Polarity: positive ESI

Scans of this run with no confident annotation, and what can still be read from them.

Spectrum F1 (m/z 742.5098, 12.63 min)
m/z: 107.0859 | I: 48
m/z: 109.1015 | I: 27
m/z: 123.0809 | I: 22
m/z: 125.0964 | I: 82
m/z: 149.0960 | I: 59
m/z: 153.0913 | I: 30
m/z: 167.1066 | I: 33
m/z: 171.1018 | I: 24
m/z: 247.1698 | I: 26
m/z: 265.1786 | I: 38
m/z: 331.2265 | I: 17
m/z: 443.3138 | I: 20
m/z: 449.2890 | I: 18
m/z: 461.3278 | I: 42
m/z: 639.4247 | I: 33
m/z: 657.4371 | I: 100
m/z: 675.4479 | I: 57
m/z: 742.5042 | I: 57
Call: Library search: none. Formula: undetermined. Fragments with one fitting formula: 171.1018 C9H15O3+, 125.0964 C8H13O+, 123.0809 C8H11O+, 109.1015 C8H13+, 107.0859 C8H11+.

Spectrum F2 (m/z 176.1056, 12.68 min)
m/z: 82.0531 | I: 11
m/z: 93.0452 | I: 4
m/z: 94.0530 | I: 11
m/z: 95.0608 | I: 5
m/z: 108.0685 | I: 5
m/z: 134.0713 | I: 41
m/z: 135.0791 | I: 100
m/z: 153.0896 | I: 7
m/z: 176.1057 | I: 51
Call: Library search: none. Formula: undetermined. Fragments with one fitting formula: 134.0713 C7H8N3+.

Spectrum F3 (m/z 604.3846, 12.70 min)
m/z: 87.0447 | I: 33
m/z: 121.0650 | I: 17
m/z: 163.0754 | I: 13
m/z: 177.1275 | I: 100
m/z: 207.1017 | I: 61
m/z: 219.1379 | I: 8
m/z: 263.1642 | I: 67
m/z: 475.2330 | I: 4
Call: [M+NH4]+ of C34H50O8, probably Cc1cc(CCC(=O)OCCOCCOCCOC(=O)CCc2cc(C)c(O)c(C(C)(C)C)c2)cc(C(C)(C)C)c1O. Class: Benzene and substituted derivatives.
Ranked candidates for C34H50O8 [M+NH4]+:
Cc1cc(CCC(=O)OCCOCCOCCOC(=O)CCc2cc(C)c(O)c(C(C)(C)C)c2)cc(C(C)(C)C)c1O 0.85
not listed 0.15
Fragment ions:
87.0447 = C4H7O2+
121.0650 = C8H9O+
163.0754 = C10H11O2+
177.1275 = C12H17O+
207.1017 = C12H15O3+
219.1379 = C14H19O2+
263.1642 = C16H23O3+
475.2330 = C26H35O8+

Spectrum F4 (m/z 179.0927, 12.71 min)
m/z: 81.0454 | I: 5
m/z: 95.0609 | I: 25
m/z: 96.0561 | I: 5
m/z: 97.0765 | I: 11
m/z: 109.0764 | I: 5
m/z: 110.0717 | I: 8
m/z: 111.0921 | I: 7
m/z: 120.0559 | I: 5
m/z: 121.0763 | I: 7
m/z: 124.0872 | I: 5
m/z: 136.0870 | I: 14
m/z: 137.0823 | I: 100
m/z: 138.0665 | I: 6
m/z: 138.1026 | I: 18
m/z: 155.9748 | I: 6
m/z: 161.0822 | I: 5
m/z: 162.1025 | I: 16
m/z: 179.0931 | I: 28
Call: Likely formula C8H10N4O ([M+H]+, ion C8H11N4O+).
Fragment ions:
81.0454 = C4H5N2+ loss of C4H6N2O
95.0609 = C5H7N2+ loss of C3H4N2O
96.0561 = C4H6N3+ loss of C4H5NO
97.0765 = C5H9N2+ loss of C3H2N2O
109.0764 = C6H9N2+ loss of C2H2N2O
110.0717 = C5H8N3+ loss of C3H3NO
111.0921 = C6H11N2+ loss of C2N2O
120.0559 = C6H6N3+ loss of C2H5NO
121.0763 = C7H9N2+ loss of CH2N2O
124.0872 = C6H10N3+ loss of C2HNO
136.0870 = C7H10N3+ loss of HNCO
137.0823 = C6H9N4+ loss of C2H2O
138.0665 = C6H8N3O+ loss of C2H3N
161.0822 = C8H9N4+ loss of H2O
179.0931 = C8H11N4O+ (precursor)

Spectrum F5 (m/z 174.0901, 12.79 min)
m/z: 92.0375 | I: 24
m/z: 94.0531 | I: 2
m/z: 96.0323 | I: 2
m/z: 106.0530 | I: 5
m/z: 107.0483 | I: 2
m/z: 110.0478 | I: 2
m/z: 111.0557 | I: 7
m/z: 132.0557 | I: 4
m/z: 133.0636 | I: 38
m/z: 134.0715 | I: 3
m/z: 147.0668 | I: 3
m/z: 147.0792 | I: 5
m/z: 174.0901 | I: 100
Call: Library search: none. Formula: undetermined. Mass differences fit HCN to 147.0792. Fragments with one fitting formula: 147.0668 C7H7N4+, 134.0715 C7H8N3+, 132.0557 C7H6N3+.

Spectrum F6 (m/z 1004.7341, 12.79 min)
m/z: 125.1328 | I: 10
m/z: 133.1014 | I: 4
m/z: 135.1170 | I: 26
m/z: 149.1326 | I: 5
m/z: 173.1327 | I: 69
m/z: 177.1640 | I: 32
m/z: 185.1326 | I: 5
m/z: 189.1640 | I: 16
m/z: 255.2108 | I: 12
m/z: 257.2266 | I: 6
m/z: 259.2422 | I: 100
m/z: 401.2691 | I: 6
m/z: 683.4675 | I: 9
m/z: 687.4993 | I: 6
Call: Ion formula probably C65H98NO7+.
Fragment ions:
125.1328 = C9H17+
133.1014 = C10H13+
135.1170 = C10H15+
149.1326 = C11H17+
173.1327 = C13H17+
177.1640 = C13H21+
185.1326 = C14H17+
189.1640 = C14H21+
255.2108 = C19H27+
257.2266 = C19H29+
259.2422 = C19H31+
401.2691 = C25H37O4+
683.4675 = C45H63O5+
687.4993 = C45H67O5+

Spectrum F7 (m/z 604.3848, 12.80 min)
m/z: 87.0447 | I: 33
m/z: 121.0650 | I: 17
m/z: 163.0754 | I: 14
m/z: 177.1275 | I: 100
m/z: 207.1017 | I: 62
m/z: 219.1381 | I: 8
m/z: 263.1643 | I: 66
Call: [M+NH4]+ of C34H50O8, probably Cc1cc(CCC(=O)OCCOCCOCCOC(=O)CCc2cc(C)c(O)c(C(C)(C)C)c2)cc(C(C)(C)C)c1O. Class: Benzene and substituted derivatives.
Ranked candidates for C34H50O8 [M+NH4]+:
Cc1cc(CCC(=O)OCCOCCOCCOC(=O)CCc2cc(C)c(O)c(C(C)(C)C)c2)cc(C(C)(C)C)c1O 0.85
not listed 0.15
Fragment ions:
87.0447 = C4H7O2+
121.0650 = C8H9O+
163.0754 = C10H11O2+
177.1275 = C12H17O+
207.1017 = C12H15O3+
219.1381 = C14H19O2+
263.1643 = C16H23O3+

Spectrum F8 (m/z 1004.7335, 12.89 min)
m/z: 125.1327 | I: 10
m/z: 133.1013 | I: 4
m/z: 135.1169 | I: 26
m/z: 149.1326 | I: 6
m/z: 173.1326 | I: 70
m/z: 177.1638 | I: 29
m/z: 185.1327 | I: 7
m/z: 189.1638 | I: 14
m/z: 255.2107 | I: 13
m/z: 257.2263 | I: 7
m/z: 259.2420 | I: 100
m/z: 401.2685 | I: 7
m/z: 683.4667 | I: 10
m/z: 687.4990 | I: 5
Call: Ion formula probably C65H98NO7+.
Fragment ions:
125.1327 = C9H17+
133.1013 = C10H13+
135.1169 = C10H15+
149.1326 = C11H17+
173.1326 = C13H17+
177.1638 = C13H21+
185.1327 = C14H17+
189.1638 = C14H21+
255.2107 = C19H27+
257.2263 = C19H29+
259.2420 = C19H31+
687.4990 = C45H67O5+

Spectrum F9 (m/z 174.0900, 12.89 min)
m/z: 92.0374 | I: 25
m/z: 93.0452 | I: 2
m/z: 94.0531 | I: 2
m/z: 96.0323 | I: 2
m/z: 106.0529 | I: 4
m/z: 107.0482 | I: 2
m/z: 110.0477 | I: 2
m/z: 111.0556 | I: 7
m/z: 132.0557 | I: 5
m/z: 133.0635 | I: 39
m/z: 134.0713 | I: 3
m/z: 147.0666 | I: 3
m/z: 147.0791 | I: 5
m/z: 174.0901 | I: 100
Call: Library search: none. Formula: undetermined. Mass differences fit HCN to 147.0791. Fragments with one fitting formula: 147.0666 C7H7N4+, 134.0713 C7H8N3+, 132.0557 C7H6N3+.

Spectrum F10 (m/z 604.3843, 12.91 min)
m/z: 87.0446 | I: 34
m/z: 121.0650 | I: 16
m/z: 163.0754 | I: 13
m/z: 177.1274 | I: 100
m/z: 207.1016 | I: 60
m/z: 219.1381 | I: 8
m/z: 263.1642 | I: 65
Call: [M+NH4]+ of C34H50O8, probably Cc1cc(CCC(=O)OCCOCCOCCOC(=O)CCc2cc(C)c(O)c(C(C)(C)C)c2)cc(C(C)(C)C)c1O. Class: Benzene and substituted derivatives.
Ranked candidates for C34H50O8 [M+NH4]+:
Cc1cc(CCC(=O)OCCOCCOCCOC(=O)CCc2cc(C)c(O)c(C(C)(C)C)c2)cc(C(C)(C)C)c1O 0.85
not listed 0.15
Fragment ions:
87.0446 = C4H7O2+
121.0650 = C8H9O+
163.0754 = C10H11O2+
177.1274 = C12H17O+
207.1016 = C12H15O3+
219.1381 = C14H19O2+
263.1642 = C16H23O3+

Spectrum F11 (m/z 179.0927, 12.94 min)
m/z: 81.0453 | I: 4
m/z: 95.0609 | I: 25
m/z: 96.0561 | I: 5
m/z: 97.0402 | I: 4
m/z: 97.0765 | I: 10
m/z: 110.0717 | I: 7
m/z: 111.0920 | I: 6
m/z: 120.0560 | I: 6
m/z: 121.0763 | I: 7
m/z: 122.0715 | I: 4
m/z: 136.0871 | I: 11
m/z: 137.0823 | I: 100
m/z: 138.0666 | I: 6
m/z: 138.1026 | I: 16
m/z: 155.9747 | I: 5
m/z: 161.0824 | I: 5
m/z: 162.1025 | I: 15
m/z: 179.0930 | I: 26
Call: Likely formula C8H10N4O ([M+H]+, ion C8H11N4O+).
Fragment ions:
81.0453 = C4H5N2+ loss of C4H6N2O
95.0609 = C5H7N2+ loss of C3H4N2O
96.0561 = C4H6N3+ loss of C4H5NO
97.0402 = C4H5N2O+ loss of C4H6N2
97.0765 = C5H9N2+ loss of C3H2N2O
110.0717 = C5H8N3+ loss of C3H3NO
111.0920 = C6H11N2+ loss of C2N2O
120.0560 = C6H6N3+ loss of C2H5NO
121.0763 = C7H9N2+ loss of CH2N2O
122.0715 = C6H8N3+ loss of C2H3NO
136.0871 = C7H10N3+ loss of HNCO
137.0823 = C6H9N4+ loss of C2H2O
138.0666 = C6H8N3O+ loss of C2H3N
161.0824 = C8H9N4+ loss of H2O
179.0930 = C8H11N4O+ (precursor)

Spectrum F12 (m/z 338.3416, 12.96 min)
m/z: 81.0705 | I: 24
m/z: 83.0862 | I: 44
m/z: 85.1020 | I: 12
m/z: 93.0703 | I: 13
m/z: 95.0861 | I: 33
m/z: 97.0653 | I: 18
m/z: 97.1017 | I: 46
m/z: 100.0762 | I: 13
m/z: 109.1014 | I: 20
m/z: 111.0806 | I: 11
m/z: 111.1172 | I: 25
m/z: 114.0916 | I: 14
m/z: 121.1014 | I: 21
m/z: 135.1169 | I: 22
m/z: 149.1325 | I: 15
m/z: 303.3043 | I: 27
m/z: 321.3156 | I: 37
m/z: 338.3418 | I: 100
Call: Likely formula C22H43NO ([M+H]+, ion C22H44NO+). Class: Fatty Acyls.
Fragment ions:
81.0705 = C6H9+
83.0862 = C6H11+
85.1020 = C6H13+
93.0703 = C7H9+
95.0861 = C7H11+
97.0653 = C6H9O+
97.1017 = C7H13+
100.0762 = C5H10NO+
109.1014 = C8H13+
111.0806 = C7H11O+
111.1172 = C8H15+
114.0916 = C6H12NO+
121.1014 = C9H13+
135.1169 = C10H15+
149.1325 = C11H17+
321.3156 = C22H41O+ loss of NH3
338.3418 = C22H44NO+ (precursor)

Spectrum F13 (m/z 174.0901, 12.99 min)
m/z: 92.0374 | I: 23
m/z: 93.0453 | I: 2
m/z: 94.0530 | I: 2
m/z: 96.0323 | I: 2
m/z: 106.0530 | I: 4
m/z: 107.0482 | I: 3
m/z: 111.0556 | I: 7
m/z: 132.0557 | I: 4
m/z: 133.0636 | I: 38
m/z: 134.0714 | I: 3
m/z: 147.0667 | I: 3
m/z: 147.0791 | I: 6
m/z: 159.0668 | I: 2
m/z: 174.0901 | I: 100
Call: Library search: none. Formula: undetermined. Mass differences fit HCN to 147.0791. Fragments with one fitting formula: 147.0667 C7H7N4+, 134.0714 C7H8N3+, 132.0557 C7H6N3+.

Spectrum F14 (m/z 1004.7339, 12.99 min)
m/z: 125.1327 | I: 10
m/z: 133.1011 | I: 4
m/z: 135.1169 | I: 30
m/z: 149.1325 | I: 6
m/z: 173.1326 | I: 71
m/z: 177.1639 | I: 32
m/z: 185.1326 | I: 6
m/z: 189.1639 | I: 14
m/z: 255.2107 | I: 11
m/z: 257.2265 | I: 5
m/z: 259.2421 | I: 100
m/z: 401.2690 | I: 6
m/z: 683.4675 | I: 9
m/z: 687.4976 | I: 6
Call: Ion formula probably C65H98NO7+.
Fragment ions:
125.1327 = C9H17+
133.1011 = C10H13+
135.1169 = C10H15+
149.1325 = C11H17+
173.1326 = C13H17+
177.1639 = C13H21+
185.1326 = C14H17+
189.1639 = C14H21+
255.2107 = C19H27+
257.2265 = C19H29+
259.2421 = C19H31+
401.2690 = C25H37O4+
683.4675 = C45H63O5+

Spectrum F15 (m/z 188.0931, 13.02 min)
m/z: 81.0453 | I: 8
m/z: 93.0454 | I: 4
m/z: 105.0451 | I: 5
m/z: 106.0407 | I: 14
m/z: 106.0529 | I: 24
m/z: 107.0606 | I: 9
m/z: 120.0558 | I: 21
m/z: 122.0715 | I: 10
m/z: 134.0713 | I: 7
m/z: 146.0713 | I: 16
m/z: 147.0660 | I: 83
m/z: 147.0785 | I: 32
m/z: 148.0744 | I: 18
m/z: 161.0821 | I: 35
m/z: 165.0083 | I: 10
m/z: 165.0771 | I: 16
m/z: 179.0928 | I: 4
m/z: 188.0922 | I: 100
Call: Composition C9H10N5+; not identified further.
Fragment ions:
81.0453 = C4H5N2+
93.0454 = C5H5N2+ loss of C4H5N3
105.0451 = C6H5N2+ loss of C3H5N3
106.0407 = C5H4N3+ loss of C4H6N2
106.0529 = C6H6N2+•
107.0606 = C6H7N2+ loss of C3H3N3
120.0558 = C6H6N3+ loss of C3H4N2
122.0715 = C6H8N3+ loss of C3H2N2
134.0713 = C7H8N3+ loss of C2H2N2
146.0713 = C8H8N3+ loss of CH2N2
148.0744 = C7H8N4+•
161.0821 = C8H9N4+ loss of HCN
188.0922 = C9H10N5+ (precursor)

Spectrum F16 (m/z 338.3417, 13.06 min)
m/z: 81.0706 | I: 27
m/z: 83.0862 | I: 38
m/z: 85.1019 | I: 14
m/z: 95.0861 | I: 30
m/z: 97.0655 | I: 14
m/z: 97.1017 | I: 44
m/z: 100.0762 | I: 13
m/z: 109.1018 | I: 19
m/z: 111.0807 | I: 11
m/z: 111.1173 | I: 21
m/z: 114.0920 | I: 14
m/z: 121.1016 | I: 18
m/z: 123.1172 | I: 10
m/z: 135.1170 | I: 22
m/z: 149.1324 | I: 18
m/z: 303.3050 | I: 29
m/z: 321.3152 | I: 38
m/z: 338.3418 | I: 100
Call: Likely formula C22H43NO ([M+H]+, ion C22H44NO+). Class: Fatty Acyls.
Fragment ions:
81.0706 = C6H9+
83.0862 = C6H11+
85.1019 = C6H13+
95.0861 = C7H11+
97.0655 = C6H9O+
97.1017 = C7H13+
100.0762 = C5H10NO+
109.1018 = C8H13+
111.0807 = C7H11O+
111.1173 = C8H15+
114.0920 = C6H12NO+
121.1016 = C9H13+
123.1172 = C9H15+
135.1170 = C10H15+
149.1324 = C11H17+
303.3050 = C22H39+ loss of H2O + NH3
338.3418 = C22H44NO+ (precursor)

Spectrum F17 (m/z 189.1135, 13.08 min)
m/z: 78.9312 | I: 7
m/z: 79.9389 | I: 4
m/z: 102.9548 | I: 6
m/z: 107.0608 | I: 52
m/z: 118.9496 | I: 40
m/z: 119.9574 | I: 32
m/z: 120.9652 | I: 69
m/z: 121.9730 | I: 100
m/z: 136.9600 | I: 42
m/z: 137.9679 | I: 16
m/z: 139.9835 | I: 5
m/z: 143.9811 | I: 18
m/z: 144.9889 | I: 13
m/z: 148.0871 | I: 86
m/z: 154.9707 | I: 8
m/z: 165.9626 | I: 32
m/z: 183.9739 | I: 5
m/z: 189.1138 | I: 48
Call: Composition C10H13N4+; not identified further. This scan alone may not settle the call. Some main peaks are unassigned, so the spectrum may be mixed.

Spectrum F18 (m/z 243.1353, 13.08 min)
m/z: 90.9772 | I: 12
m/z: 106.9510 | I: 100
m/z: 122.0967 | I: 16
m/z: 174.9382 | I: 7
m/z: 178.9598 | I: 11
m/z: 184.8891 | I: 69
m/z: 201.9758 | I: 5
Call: Composition C12H15N6+; not identified further. This ion alone may not settle the call. Some main peaks are unassigned, so the spectrum may be mixed.

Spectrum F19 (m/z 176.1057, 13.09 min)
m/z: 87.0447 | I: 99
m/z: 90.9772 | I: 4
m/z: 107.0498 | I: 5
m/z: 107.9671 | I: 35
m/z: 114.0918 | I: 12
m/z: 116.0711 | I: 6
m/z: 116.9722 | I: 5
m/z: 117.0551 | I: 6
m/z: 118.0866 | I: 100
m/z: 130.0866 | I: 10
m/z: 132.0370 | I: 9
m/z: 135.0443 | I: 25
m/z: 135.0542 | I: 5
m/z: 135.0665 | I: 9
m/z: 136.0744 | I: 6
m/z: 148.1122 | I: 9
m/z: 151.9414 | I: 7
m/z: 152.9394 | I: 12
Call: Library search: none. Formula: undetermined. Fragments with one fitting formula: 148.1122 C10H14N+, 135.0665 C6H7N4+, 117.0551 C5H9O3+, 114.0918 C6H12NO+.

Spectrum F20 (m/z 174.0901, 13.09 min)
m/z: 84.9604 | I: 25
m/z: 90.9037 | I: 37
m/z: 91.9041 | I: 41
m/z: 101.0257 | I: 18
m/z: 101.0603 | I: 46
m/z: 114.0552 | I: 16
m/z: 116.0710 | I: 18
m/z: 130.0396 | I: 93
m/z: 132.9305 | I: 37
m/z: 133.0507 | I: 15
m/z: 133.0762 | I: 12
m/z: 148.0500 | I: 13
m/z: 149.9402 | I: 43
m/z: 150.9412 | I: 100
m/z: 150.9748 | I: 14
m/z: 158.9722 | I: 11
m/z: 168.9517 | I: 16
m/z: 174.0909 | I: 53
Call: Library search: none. Formula: undetermined. Fragments with one fitting formula: 133.0762 C8H9N2+, 101.0603 C5H9O2+.

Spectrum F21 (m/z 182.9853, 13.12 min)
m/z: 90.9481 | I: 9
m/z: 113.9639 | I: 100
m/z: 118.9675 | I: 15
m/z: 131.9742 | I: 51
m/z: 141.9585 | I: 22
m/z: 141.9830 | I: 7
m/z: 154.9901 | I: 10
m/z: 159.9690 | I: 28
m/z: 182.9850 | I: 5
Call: Likely inorganic or metal-containing ion.

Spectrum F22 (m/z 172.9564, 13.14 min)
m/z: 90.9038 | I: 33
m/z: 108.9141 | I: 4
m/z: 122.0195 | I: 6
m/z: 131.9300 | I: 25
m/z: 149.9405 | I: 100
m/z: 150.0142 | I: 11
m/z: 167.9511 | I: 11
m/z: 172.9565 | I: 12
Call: Likely inorganic or metal-containing ion.

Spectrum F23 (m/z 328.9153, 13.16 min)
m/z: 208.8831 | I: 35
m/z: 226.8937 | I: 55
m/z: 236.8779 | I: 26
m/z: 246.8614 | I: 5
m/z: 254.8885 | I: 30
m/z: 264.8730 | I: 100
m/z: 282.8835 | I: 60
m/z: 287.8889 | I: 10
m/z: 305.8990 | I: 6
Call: Likely inorganic or metal-containing ion.

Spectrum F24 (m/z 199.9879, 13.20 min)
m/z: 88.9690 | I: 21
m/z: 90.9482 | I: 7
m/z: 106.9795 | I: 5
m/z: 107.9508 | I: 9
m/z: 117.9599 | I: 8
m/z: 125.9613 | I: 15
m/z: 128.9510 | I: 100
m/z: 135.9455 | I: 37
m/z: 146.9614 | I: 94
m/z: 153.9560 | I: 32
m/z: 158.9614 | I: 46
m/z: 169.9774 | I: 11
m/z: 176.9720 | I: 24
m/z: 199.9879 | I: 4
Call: Likely inorganic or metal-containing ion.

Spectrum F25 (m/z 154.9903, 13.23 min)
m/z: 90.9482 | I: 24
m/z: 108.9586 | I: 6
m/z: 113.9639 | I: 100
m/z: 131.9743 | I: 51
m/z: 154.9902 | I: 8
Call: Likely inorganic or metal-containing ion.
